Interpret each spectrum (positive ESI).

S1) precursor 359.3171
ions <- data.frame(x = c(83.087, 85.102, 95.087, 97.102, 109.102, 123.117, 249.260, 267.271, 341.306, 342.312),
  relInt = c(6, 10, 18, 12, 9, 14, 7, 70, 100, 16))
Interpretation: Probably MG 18:0, C21H42O4, as [M+H]+. Retention 10.4 min.
Assigned peaks: 341.306 C21H41O3+ loss of H2O; 267.271 C18H35O+ loss of C3H8O3; 249.260 C18H33+ loss of C3H10O4; 123.117 C9H15+; 109.102 C8H13+; 97.102 C7H13+; 95.087 C7H11+; 85.102 C6H13+; 83.087 C6H11+

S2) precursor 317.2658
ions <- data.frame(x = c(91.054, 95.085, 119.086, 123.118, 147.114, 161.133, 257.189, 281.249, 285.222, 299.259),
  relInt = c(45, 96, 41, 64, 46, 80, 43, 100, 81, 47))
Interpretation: Fragments with one fitting formula: 91.054 C7H7+. Possible markers: 91.054 (benzyl or tropylium). Retention 10.4 min.

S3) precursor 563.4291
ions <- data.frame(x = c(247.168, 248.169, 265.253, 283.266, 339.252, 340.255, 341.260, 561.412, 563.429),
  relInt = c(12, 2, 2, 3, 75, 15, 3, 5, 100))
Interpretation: Tentative composition C32H60NaO6+. Retention 10.4 min.
Assigned peaks: 563.429 precursor; 339.252 C18H36NaO4+; 247.168 C14H24NaO2+

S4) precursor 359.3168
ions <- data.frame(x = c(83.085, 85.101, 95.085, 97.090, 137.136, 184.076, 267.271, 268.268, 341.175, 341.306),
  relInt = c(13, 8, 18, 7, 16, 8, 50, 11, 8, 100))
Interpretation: A weak lead: MG 18:0, C21H42O4, [M+H]+. Retention 10.4 min.
Assigned peaks: 341.306 C21H41O3+ loss of H2O; 267.271 C18H35O+ loss of C3H8O3; 95.085 C7H11+; 85.101 C6H13+; 83.085 C6H11+

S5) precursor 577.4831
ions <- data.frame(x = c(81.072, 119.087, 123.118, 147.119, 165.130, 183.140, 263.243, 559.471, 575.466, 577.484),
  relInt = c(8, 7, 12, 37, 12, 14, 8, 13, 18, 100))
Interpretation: Tentative composition C36H65O5+. Retention 10.5 min.

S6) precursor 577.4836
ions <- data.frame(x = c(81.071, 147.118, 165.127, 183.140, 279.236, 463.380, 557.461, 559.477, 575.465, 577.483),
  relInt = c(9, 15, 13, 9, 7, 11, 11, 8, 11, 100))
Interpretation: Tentative composition C36H65O5+. Retention 10.5 min.
Assigned peaks: 577.483 precursor; 559.477 C36H63O4+ loss of H2O; 463.380 C29H51O4+ loss of C7H14O; 183.140 C11H19O2+; 147.118 C11H15+; 81.071 C6H9+

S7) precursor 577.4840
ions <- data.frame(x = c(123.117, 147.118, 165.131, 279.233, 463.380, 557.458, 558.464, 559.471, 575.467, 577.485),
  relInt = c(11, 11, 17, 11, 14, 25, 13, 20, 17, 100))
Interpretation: Tentative composition C36H65O5+. Retention 10.5 min.

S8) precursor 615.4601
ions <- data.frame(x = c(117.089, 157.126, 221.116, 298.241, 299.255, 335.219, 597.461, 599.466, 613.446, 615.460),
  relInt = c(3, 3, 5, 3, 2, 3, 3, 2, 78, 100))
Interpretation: Tentative composition C36H64NaO6+. Retention 10.5 min.

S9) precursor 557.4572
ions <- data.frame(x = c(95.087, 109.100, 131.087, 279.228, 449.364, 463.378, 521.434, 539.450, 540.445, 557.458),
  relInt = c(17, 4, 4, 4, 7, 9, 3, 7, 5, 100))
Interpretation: Tentative composition C36H61O4+. Retention 10.5 min.
Structure candidates for C36H60O4 [M+H]+, most likely first: CCC=CCC=CCC=CCCCCCCC(C(=O)O)C(CCCCCCC=CCC=CCCCCC)C(=O)O 10%; CCCCCC=CCC=CCC=CCCCC(C(=O)O)C(CCCCCCC=CCC=CCCCCC)C(=O)O 7%; CCC=CCC=CCC=CCCCCCCC(C(=O)O)C(CCCCCC)CCCCCCC=CC=CC(=O)O 4%; something else 79%
Assigned peaks: 557.458 precursor; 539.450 C36H59O3+ loss of H2O; 463.378 C29H51O4+ loss of C7H10; 449.364 C28H49O4+ loss of C8H12; 131.087 C10H11+; 95.087 C7H11+

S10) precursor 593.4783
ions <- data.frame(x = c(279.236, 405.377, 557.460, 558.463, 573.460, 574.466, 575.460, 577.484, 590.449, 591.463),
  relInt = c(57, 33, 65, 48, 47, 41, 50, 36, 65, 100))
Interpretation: Losses from the precursor: 2 H2O to 557.460. Retention 10.5 min.

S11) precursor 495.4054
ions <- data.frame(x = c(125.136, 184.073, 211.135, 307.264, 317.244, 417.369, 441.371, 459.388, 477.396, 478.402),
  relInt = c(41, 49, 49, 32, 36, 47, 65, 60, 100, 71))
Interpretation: Losses from the precursor: H2O to 477.396, 2 H2O to 459.388. Retention 10.6 min.

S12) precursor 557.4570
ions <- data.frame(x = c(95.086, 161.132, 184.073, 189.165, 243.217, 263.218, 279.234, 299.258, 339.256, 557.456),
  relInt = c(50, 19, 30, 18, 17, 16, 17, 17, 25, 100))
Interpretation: Fragments with one fitting formula: 95.086 C7H11+. Retention 10.6 min.

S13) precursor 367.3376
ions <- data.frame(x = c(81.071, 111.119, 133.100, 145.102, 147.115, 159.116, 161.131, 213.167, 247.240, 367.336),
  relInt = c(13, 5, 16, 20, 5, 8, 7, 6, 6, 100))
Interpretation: The ion is C27H43+. Retention 10.6 min.

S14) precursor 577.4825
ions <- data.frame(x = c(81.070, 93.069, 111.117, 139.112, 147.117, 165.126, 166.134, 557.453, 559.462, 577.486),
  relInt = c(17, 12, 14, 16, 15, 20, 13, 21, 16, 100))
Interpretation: Tentative composition C36H65O5+. A better scan would help confirm this. Retention 10.6 min.

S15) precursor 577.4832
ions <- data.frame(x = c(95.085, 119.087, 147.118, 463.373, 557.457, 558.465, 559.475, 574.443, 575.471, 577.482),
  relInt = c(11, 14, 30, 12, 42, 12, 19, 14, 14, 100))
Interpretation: The ion is C36H65O5+. Retention 10.6 min.

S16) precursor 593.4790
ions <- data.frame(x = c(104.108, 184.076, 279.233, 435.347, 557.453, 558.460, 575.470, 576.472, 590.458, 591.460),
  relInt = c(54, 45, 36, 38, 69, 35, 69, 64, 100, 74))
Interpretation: Losses from the precursor: H2O to 575.470. Fragments with one fitting formula: 104.108 C5H14NO+. Possible markers: 104.108 (choline). Retention 10.6 min.

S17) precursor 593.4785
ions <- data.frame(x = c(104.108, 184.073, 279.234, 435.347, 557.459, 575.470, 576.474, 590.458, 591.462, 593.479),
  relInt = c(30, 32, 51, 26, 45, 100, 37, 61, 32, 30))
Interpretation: Losses from the precursor: H2O to 575.470, 2 H2O to 557.459. Fragments with one fitting formula: 104.108 C5H14NO+. Possible markers: 104.108 (choline). Retention 10.6 min.

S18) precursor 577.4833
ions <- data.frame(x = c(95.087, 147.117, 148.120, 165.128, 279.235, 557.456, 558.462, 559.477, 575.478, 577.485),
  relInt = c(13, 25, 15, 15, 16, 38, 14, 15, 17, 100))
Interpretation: Tentative composition C36H65O5+. Retention 10.6 min.

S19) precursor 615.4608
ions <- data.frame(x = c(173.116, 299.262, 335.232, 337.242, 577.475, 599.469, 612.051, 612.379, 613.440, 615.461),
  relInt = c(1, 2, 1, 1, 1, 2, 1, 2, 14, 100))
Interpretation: Tentative composition C36H64NaO6+. Retention 10.6 min.

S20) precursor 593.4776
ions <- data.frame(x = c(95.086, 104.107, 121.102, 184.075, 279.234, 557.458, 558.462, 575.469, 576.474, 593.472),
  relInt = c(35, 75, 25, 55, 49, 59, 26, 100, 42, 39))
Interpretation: Losses from the precursor: H2O to 575.469, 2 H2O to 557.458. Fragments with one fitting formula: 121.102 C9H13+, 104.107 C5H14NO+, 95.086 C7H11+. Possible markers: 104.107 (choline). Retention 10.7 min.

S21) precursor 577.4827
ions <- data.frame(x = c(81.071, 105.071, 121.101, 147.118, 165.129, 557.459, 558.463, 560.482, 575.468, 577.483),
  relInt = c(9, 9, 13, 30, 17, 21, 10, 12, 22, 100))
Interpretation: Tentative composition C36H65O5+. Retention 10.7 min.
Assigned peaks: 577.483 precursor; 560.482 C36H64O4+•; 165.129 C11H17O+; 147.118 C11H15+; 121.101 C9H13+; 105.071 C8H9+; 81.071 C6H9+

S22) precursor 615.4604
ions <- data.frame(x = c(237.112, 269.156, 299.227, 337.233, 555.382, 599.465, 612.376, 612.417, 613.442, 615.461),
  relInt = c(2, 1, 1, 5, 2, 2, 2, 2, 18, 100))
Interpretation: Tentative composition C36H64NaO6+. A better scan would help confirm this. Retention 10.7 min.

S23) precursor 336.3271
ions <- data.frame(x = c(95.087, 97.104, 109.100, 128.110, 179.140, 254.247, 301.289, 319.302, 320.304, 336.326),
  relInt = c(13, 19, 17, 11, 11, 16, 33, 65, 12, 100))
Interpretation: Probably FA 22:2 amide, C22H41NO, as [M+H]+. Retention 10.7 min.
Assigned peaks: 336.326 precursor; 319.302 C22H39O+ loss of NH3; 301.289 C22H37+ loss of H2O + NH3; 254.247 C16H32NO+ loss of C6H10; 95.087 C7H11+

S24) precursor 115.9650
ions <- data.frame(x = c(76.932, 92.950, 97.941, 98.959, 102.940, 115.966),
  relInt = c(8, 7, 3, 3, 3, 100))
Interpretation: Likely inorganic or metal-containing ion. A better scan would help confirm this. Retention 10.7 min.

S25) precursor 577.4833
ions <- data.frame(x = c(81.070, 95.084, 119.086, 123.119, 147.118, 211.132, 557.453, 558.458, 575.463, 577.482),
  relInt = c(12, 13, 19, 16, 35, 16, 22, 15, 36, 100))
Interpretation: Tentative composition C36H65O5+. A better scan would help confirm this. Retention 10.7 min.

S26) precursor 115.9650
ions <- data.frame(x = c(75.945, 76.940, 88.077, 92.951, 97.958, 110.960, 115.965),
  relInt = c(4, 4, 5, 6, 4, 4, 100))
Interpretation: Likely inorganic or metal-containing ion. A better scan would help confirm this. Retention 10.7 min.

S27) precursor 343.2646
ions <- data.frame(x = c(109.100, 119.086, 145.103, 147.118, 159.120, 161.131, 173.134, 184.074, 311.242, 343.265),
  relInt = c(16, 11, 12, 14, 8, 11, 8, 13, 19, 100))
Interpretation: Fragments with one fitting formula: 173.134 C13H17+, 147.118 C11H15+, 145.103 C11H13+, 119.086 C9H11+. Retention 10.8 min.

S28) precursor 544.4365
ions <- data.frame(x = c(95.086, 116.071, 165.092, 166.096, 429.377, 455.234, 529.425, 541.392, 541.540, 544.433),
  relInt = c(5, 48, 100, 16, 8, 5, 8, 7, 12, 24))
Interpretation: Likely formula C34H57NO4 ([M+H]+, ion C34H58NO4+). Class: Prenol lipids. Retention 10.9 min.
Assigned peaks: 544.433 precursor; 429.377 C29H49O2+ loss of C5H9NO2; 165.092 C10H13O2+; 116.071 C5H10NO2+; 95.086 C7H11+

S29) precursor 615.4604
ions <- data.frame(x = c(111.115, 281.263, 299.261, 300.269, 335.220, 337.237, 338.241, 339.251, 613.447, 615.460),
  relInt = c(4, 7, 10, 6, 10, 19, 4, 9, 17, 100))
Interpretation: Tentative composition C36H64NaO6+. A better scan would help confirm this. Retention 10.9 min.
Assigned peaks: 615.460 precursor; 339.251 C18H36NaO4+; 335.220 C18H32NaO4+; 299.261 C18H35O3+

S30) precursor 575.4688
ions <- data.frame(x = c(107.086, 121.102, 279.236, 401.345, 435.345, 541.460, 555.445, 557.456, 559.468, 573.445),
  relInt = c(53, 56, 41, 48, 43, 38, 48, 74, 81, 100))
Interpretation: Fragments with one fitting formula: 121.102 C9H13+, 107.086 C8H11+. Retention 10.9 min.

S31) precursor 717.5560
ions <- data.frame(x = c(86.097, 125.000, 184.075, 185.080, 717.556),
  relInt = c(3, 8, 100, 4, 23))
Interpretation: Tentative composition C39H78N2O7P+. Retention 10.9 min.
Assigned peaks: 717.556 precursor; 184.075 C5H15NO4P+; 125.000 C2H6O4P+

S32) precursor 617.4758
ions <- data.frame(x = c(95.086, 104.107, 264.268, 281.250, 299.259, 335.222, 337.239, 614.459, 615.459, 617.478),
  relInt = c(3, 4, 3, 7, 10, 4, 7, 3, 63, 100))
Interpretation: Tentative composition C36H66NaO6+. A better scan would help confirm this. Retention 10.9 min.

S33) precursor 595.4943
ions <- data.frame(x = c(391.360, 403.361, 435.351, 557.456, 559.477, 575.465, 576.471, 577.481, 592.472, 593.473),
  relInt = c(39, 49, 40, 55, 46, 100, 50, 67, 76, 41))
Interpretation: Tentative composition C36H67O6+. A better scan would help confirm this. Retention 11.0 min.

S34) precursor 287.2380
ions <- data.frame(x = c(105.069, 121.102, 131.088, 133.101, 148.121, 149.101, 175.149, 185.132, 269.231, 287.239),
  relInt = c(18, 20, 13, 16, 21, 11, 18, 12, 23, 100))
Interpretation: The ion is C20H31O+. Possibly formed in the source. Retention 11.0 min.

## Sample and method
Sample origin: Homo sapiens
Acquired on: maXis 4G
Preparation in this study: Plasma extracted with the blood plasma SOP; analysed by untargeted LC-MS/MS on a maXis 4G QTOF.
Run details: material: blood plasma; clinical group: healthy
Title: Nobel twin study blood plasma
